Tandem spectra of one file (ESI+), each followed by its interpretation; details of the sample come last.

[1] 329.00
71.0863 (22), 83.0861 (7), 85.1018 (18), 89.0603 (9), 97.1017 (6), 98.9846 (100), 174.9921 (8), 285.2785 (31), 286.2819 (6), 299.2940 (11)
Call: Fragments with one fitting formula: 97.1017 C7H13+, 89.0603 C4H9O2+, 85.1018 C6H13+, 83.0861 C6H11+, 71.0863 C5H11+. Eluted at 53.5 min.

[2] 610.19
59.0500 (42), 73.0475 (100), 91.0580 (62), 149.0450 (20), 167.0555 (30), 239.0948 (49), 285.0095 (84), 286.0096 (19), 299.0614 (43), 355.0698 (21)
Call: Reads as siloxane background ion. (p = 0.95). Eluted at 53.6 min.

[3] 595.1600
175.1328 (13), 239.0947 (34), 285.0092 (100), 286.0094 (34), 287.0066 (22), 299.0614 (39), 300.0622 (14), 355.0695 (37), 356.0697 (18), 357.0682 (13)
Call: Reads as siloxane background ion. (p = 0.95). Eluted at 53.5 min.

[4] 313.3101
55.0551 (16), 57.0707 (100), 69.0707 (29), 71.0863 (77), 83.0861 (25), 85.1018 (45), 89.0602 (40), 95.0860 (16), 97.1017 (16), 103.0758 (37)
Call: Fragments with one fitting formula: 103.0758 C5H11O2+, 97.1017 C7H13+, 95.0860 C7H11+, 89.0602 C4H9O2+, 85.1018 C6H13+, 83.0861 C6H11+, 71.0863 C5H11+, 69.0707 C5H9+. Commonly read as 89.0602 (polyethylene glycol unit), though other structures fit. Eluted at 53.5 min.

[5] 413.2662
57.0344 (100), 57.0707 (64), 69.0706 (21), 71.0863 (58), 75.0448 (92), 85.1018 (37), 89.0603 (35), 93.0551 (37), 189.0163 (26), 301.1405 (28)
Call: Fragments with one fitting formula: 93.0551 C3H9O3+, 89.0603 C4H9O2+, 85.1018 C6H13+, 75.0448 C3H7O2+, 71.0863 C5H11+, 69.0706 C5H9+. Commonly read as 89.0603 (polyethylene glycol unit), though other structures fit. Eluted at 53.6 min.

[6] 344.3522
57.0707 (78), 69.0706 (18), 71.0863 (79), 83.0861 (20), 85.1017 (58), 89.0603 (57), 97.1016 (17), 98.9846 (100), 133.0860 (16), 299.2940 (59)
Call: Fragments with one fitting formula: 97.1016 C7H13+, 89.0603 C4H9O2+, 85.1017 C6H13+, 83.0861 C6H11+, 71.0863 C5H11+, 69.0706 C5H9+, 57.0707 C4H9+. Commonly read as 89.0603 (polyethylene glycol unit), though other structures fit. Eluted at 53.5 min.

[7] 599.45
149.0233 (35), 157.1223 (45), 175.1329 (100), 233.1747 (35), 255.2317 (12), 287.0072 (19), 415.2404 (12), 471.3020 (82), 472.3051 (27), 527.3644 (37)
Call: No confident match or formula. Eluted at 53.6 min.

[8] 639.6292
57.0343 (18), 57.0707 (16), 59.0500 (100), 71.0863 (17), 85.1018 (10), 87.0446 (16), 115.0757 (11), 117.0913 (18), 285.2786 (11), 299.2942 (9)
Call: Fragments with one fitting formula: 117.0913 C6H13O2+, 115.0757 C6H11O2+, 87.0446 C4H7O2+, 85.1018 C6H13+, 71.0863 C5H11+, 59.0500 C3H7O+, 57.0707 C4H9+, 57.0343 C3H5O+. Eluted at 53.5 min.

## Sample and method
Organism or sample type: Theonella swinhoei
Acquired on: Q Exactive
Run details: strain: yellow chemotype; material: whole sponge
Title: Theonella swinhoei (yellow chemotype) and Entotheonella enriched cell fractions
